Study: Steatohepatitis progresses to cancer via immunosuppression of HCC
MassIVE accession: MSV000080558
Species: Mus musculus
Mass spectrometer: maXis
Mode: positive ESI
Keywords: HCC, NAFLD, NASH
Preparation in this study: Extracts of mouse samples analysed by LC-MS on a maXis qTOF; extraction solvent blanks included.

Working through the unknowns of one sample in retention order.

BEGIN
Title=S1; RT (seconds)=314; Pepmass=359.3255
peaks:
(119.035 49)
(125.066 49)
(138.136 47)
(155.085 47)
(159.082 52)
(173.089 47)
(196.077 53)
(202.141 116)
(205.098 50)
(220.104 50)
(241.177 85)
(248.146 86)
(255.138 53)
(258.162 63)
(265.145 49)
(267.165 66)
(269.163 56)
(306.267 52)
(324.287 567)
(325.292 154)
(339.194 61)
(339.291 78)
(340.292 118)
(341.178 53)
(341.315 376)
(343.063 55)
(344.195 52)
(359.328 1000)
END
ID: Mass differences fit H2O to 341.315, H2O + NH3 to 324.287. Tentative formulas, best first: C20H43N2O3+ 0.73. Top candidate: [M+H]+ of C20H42N2O3. Assuming C20H43N2O3+: main product ions: 341.315 C20H41N2O2+, 324.287 C20H38NO2+, 202.141 C10H20NO3+.

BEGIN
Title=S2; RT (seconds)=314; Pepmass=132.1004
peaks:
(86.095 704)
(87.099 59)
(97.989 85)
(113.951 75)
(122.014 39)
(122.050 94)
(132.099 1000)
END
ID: Mass differences fit CH2O2 to 86.095. Small ions: 86.095 C5H12N+. Often a marker: 86.095 (leucine or isoleucine immonium); isomers are possible. Tentative formulas, best first: C6H14NO2+ 0.23.

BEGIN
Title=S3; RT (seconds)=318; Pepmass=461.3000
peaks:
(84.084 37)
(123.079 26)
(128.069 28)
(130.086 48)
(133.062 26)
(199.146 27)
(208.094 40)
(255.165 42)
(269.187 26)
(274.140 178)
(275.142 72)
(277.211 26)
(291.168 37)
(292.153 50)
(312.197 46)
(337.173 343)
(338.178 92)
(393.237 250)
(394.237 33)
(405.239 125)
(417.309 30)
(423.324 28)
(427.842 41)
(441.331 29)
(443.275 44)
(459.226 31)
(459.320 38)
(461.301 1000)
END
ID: Mass differences fit C4H8 to 405.239, C5H8 to 393.237.

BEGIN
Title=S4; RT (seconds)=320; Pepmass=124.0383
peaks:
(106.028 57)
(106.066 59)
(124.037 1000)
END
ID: Mass differences fit H2O to 106.028. Ion formula probably C6H6NO2+. This scan alone may not settle the call.

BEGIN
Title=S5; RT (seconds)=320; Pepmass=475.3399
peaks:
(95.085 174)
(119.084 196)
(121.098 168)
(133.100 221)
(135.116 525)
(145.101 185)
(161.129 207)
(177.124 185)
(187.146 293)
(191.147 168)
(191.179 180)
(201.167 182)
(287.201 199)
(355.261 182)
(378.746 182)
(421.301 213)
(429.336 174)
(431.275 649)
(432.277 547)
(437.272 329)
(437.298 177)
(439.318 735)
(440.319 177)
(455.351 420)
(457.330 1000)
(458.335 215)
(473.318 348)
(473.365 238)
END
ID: Mass differences fit H2O to 457.330, 2 H2O to 439.318. Main product ions: 457.330 C29H45O4+, 439.318 C29H43O3+, 431.275 C26H39O5+. Composition C29H47O5+; not identified further.

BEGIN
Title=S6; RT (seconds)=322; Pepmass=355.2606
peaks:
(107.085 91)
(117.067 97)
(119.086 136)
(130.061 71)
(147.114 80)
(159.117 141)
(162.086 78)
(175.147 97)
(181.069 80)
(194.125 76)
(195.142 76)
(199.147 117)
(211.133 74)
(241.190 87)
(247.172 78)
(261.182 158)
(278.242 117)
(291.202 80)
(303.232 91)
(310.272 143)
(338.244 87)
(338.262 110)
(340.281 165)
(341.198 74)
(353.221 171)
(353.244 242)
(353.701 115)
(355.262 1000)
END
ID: Composition C24H35O2+; not identified further. This scan alone may not settle the call.

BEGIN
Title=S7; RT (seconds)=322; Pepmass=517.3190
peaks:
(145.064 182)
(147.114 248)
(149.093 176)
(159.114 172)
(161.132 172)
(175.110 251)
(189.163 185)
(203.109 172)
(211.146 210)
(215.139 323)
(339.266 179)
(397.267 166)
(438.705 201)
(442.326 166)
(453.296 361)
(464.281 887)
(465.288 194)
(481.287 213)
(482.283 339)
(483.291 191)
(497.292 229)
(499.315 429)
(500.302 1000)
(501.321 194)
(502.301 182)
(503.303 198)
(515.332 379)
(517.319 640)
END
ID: Mass differences fit H2O + NH3 to 482.283. Small ions: 161.132 C12H17+.

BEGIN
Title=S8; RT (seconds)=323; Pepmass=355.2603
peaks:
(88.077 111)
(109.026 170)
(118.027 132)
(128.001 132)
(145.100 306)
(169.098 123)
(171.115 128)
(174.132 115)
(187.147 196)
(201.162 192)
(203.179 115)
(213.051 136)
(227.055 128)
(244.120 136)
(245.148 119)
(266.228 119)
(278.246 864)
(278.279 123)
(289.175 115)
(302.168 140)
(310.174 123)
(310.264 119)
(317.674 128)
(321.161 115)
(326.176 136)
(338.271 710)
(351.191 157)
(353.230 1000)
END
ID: Small ions: 145.100 C11H13+.

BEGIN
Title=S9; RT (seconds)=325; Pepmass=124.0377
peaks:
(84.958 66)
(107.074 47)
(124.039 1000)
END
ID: Ion formula probably C6H6NO2+. This scan alone may not settle the call.

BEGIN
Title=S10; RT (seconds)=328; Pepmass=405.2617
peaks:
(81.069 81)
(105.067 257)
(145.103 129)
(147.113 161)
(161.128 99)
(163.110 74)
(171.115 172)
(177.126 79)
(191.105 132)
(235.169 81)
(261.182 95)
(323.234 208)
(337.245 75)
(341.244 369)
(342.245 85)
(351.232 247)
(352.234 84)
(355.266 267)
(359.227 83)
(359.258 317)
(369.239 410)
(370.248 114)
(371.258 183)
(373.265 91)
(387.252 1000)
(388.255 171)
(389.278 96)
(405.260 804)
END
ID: Mass differences fit H2O to 387.252, 2 H2O to 369.239, CH2O2 + H2O to 341.244. Main product ions: 387.252 C24H35O4+, 369.239 C24H33O3+, 359.258 C23H35O3+, 341.244 C23H33O2+. Likely formula C24H36O5 ([M+H]+, ion C24H37O5+). Estimated probability 0.72.

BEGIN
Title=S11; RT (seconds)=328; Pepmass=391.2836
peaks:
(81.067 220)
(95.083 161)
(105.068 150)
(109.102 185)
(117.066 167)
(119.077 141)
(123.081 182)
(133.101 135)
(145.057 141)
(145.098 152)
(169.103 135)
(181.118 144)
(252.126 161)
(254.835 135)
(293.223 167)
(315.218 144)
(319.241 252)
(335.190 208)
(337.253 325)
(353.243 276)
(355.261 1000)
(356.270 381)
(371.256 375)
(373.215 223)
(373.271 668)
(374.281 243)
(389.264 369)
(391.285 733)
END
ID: Mass differences fit H2O to 373.271, 2 H2O to 355.261, 3 H2O to 337.253. Peaks explained: 373.271 C24H37O3+, 355.261 C24H35O2+, 337.253 C24H33O+. Composition C24H39O4+; not identified further.

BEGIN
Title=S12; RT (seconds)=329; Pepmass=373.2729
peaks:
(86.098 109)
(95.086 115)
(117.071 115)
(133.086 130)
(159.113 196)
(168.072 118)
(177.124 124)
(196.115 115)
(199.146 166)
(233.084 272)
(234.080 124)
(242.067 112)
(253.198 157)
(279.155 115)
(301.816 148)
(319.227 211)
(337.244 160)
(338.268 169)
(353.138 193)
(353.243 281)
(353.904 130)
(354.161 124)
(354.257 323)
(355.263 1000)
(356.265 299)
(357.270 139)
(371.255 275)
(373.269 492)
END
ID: Mass differences fit H2O to 355.263. Small ions: 95.086 C7H11+.

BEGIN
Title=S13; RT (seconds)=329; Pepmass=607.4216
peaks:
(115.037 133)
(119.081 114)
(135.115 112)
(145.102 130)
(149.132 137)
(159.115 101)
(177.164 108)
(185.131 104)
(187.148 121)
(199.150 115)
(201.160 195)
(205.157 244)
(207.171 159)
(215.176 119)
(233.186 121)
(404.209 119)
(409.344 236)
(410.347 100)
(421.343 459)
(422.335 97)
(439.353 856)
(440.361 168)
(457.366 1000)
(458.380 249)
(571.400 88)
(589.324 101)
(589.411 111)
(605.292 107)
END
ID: Mass differences fit H2O to 589.411. Likely formula C35H58O8 ([M+H]+, ion C35H59O8+). Likely class: Prenol lipids. Estimated probability 0.88.

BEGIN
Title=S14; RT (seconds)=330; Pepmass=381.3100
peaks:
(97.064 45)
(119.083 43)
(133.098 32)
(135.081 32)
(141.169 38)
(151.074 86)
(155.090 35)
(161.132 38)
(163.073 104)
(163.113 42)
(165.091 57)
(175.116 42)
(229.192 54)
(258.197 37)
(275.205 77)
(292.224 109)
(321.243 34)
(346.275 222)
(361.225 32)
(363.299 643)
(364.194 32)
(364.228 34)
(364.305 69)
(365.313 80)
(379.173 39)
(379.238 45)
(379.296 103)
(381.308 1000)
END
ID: Mass differences fit H2O to 363.299. Ion formula probably C22H41N2O3+. This scan alone may not settle the call. Estimated probability 0.79.

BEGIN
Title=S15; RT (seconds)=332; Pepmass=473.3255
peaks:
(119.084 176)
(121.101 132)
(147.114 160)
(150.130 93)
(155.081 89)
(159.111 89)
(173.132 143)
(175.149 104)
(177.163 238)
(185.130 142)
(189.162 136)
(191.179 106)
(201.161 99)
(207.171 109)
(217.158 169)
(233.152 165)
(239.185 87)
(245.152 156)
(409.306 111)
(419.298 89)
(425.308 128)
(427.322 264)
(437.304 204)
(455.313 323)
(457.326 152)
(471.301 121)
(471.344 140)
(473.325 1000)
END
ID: Mass differences fit H2O to 455.313, 2 H2O to 437.304, CH2O2 + H2O to 409.306. Assigned ions: 455.313 C29H43O4+, 177.163 C13H21+. Ion formula probably C29H45O5+. Estimated probability 0.82.

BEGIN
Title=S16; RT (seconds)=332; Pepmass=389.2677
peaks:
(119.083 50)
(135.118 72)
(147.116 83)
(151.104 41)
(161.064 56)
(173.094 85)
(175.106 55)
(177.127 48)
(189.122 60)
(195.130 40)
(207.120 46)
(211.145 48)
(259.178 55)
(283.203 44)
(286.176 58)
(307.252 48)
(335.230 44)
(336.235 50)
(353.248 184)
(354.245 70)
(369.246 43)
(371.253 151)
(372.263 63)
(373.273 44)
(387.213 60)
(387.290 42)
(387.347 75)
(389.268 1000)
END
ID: Mass differences fit H2O to 371.253. Composition C24H37O4+; not identified further.

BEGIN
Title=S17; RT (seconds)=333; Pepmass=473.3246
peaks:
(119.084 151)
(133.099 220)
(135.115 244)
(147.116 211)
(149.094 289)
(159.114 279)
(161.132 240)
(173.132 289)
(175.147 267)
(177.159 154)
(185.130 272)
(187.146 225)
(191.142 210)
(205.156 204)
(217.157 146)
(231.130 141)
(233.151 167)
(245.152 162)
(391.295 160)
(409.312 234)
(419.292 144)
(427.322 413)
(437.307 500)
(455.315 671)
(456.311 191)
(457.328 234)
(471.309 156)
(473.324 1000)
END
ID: Mass differences fit H2O to 455.315, 3 H2O to 419.292. Likely formula C29H44O5 ([M+H]+, ion C29H45O5+). Estimated probability 0.84.

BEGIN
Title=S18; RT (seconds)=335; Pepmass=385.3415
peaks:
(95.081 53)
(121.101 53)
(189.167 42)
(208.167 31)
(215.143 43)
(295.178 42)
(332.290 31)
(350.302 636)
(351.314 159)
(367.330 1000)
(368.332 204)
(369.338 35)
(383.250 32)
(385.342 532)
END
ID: Mass differences fit H2O to 367.330, H2O + NH3 to 350.302. Likely formula C22H44N2O3 ([M+H]+, ion C22H45N2O3+). Estimated probability 0.70.

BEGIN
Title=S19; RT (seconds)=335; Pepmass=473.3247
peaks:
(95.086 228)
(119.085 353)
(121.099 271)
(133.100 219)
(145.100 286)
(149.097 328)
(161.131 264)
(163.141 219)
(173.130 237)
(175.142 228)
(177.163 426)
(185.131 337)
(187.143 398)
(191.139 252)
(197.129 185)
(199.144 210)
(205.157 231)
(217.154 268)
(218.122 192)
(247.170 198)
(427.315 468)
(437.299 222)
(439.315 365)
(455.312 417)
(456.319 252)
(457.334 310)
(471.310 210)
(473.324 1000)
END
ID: Mass differences fit H2O to 455.312, CH2O2 to 427.315. Likely formula C29H44O5 ([M+H]+, ion C29H45O5+). Estimated probability 0.81.
